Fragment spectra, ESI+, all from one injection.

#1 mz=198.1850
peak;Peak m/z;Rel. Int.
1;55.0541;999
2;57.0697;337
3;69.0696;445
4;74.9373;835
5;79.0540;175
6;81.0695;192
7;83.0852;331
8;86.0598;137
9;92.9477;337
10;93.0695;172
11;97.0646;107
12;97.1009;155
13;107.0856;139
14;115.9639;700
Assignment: Likely Azacyclotridecan-2-one, O=C1CCCCCCCCCCCN1 (C12H23NO, [M+H]+). (p = 0.73). Retention time: 15.2 min.
Peak assignments: 55.0541 C4H7+; 57.0697 C4H9+; 69.0696 C5H9+; 79.0540 C6H7+; 81.0695 C6H9+; 83.0852 C6H11+; 86.0598 C4H8NO+; 93.0695 C7H9+; 97.0646 C6H9O+; 97.1009 C7H13+; 107.0856 C8H11+
Possible structures for C12H23NO [M+H]+ (probability): Azacyclotridecan-2-one, O=C1CCCCCCCCCCCN1 (0.73); none of these (0.27)

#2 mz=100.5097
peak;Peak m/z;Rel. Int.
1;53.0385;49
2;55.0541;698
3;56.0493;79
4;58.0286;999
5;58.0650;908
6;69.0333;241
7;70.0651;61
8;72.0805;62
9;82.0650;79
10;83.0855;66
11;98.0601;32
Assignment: Formula: undetermined. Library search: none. Retention time: 15.2 min.

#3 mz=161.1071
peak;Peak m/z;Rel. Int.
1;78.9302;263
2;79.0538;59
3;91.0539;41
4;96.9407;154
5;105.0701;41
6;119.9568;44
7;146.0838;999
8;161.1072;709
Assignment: Ion C10H13N2+, likely [M+H]+ of C10H12N2; structure open. (p = 0.75). Retention time: 15.3 min.
Peak assignments: 79.0538 C6H7+; 91.0539 C7H7+; 105.0701 C8H9+; 146.0838 C9H10N2+•; 161.1072 precursor

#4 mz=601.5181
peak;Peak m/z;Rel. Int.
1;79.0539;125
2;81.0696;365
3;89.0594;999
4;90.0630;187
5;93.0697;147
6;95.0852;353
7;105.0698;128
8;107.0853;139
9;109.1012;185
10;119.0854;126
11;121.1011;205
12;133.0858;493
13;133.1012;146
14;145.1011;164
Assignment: Small ions: 145.1011 C11H13+, 133.1012 C10H13+, 133.0858 C6H13O3+, 121.1011 C9H13+, 119.0854 C9H11+, 109.1012 C8H13+, 107.0853 C8H11+, 105.0698 C8H9+, 95.0852 C7H11+, 93.0697 C7H9+, 89.0594 C4H9O2+, 81.0696 C6H9+, 79.0539 C6H7+. Formula: undetermined. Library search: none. Retention time: 15.3 min.

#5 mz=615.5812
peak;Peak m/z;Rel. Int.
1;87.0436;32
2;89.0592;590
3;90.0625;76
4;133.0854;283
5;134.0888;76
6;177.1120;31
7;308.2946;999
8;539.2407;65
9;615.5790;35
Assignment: A weak lead: FA 16:2 amide of isobutylamine, C20H37NO, [2M+H]+. This ion alone may not settle the call. (p = 0.61). Retention time: 15.4 min.
Peak assignments: 308.2946 C20H38NO+; 615.5790 precursor

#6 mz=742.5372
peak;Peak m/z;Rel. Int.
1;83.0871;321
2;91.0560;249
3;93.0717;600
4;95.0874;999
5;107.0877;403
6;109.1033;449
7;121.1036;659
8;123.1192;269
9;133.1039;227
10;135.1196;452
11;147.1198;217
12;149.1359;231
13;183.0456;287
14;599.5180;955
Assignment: Composition C41H77NO8P+; not identified further. Some main peaks are unassigned, so the spectrum may be mixed. Retention time: 15.4 min.

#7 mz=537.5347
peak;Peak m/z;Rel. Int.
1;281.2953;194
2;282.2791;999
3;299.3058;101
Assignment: Likely N-[2-(hexadecanoylamino)ethyl]hexadecanamide, CCCCCCCCCCCCCCCC(=O)NCCNC(=O)CCCCCCCCCCCCCCC or a close isomer (C34H68N2O2, [M+H]+). Class: Fatty Acyls. (p = 0.73). Retention time: 15.4 min.
Peak assignments: 281.2953 C18H37N2+; 282.2791 C18H36NO+; 299.3058 C18H39N2O+
Possible structures for C34H68N2O2 [M+H]+ (probability): N-[2-(hexadecanoylamino)ethyl]hexadecanamide, CCCCCCCCCCCCCCCC(=O)NCCNC(=O)CCCCCCCCCCCCCCC (0.73); 2-hexyl-N-[2-(2-hexyldecanoylamino)ethyl]decanamide, CCCCCCCCC(CCCCCC)C(=O)NCCNC(=O)C(CCCCCC)CCCCCCCC (0.04); none of these (0.23)

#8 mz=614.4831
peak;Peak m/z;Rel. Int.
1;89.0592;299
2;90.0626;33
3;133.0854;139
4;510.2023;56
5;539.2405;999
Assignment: Ion formula probably C31H68NO10+. This scan alone may not settle the call. Some main peaks are unassigned, so the spectrum may be mixed. Retention time: 15.4 min.

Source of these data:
Source: Piper
Instrument: Orbitrap ID-X
Preparation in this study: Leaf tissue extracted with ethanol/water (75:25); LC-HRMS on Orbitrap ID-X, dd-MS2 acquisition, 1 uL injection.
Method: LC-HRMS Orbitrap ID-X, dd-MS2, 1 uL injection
Material: leaf
Extract: ethanol/water 75:25
Project: Piper Plants LC-HRMS Screening
